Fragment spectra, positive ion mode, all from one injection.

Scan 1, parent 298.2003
68.0996 2
70.0653 3 C4H8N+
87.0442 6 C4H7O2+
98.0599 21 C5H8NO+
99.0440 4 C5H7O2+ (loss of C11H21NO2)
116.0707 17 C5H10NO2+ (loss of C11H18O2)
142.0870 3 C7H12NO2+ (loss of C9H16O2)
195.1573 3
281.1367 4
298.2003 100 precursor
Annotation: Ion formula probably C16H28NO4+. (p = 0.86). Eluted at 2.8 min.

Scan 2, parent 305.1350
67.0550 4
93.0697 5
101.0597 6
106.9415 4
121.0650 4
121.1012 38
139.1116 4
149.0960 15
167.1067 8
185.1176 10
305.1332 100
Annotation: By mass alone: 149.0960 C10H13O+, 139.1116 C9H15O+, 121.1012 C9H13+, 121.0650 C8H9O+, 101.0597 C5H9O2+, 93.0697 C7H9+. No formula scored well. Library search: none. Eluted at 2.6 min.

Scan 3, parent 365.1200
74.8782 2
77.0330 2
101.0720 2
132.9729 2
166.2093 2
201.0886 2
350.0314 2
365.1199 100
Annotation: Ion formula probably C16H22NaO8+. Eluted at 2.7 min.

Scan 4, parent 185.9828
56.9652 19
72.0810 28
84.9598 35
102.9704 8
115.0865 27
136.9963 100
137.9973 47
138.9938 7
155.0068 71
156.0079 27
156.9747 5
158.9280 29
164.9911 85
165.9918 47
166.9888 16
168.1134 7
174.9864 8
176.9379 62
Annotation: No formula scored well. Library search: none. Eluted at 0.2 min.

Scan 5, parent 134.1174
56.9652 1
58.0656 2 C3H8N+ (loss of C3H8O2)
70.0655 1
71.0495 1
72.0810 12 C4H10N+ (loss of C2H6O2)
74.0238 5
74.0603 1 C3H8NO+ (loss of C3H8O)
79.0542 2
88.0393 3
88.0758 4 C4H10NO+ (loss of C2H6O)
90.0913 13 C4H12NO+ (loss of C2H4O)
92.9002 1
98.0601 1
98.9753 1
102.0913 23 C5H12NO+ (loss of CH4O)
107.0489 2
129.0392 1
134.1174 100 precursor
Annotation: Ion formula probably C6H16NO2+. This spectrum alone may not be enough to confirm it. (p = 0.68). Eluted at 0.3 min.
Chance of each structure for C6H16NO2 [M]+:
- bis(2-hydroxyethyl)-dimethylazanium, C[N+](C)(CCO)CCO, p=34%
- something else, p=66%

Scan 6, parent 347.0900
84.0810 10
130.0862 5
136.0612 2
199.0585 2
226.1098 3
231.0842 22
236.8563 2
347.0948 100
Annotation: By mass alone: 130.0862 C6H12NO2+, 84.0810 C5H10N+. No formula scored well. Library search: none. Eluted at 0.3 min.

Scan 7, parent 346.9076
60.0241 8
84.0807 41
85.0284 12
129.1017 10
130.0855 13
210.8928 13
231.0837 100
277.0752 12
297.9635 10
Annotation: By mass alone: 85.0284 C4H5O2+, 84.0807 C5H10N+. No formula scored well. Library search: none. Eluted at 0.2 min.

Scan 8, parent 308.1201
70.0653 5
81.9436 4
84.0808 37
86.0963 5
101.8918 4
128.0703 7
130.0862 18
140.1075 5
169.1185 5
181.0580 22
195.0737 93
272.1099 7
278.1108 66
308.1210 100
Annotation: Mass differences fit CH2O to 278.1108. By mass alone: 130.0862 C6H12NO2+, 128.0703 C6H10NO2+, 86.0963 C5H12N+, 84.0808 C5H10N+. No formula scored well. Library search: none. Eluted at 0.4 min.

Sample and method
Organism: Homo sapiens
Acquired on: Q Exactive
Preparation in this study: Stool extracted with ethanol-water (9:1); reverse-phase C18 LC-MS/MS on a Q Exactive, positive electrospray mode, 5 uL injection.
Treatment: baseline (normal sleep)
Extract: ethanol-water (9:1)
Method: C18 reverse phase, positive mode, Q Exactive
Time: visit 2
Material: stool
Study: ONR Primary - Stool
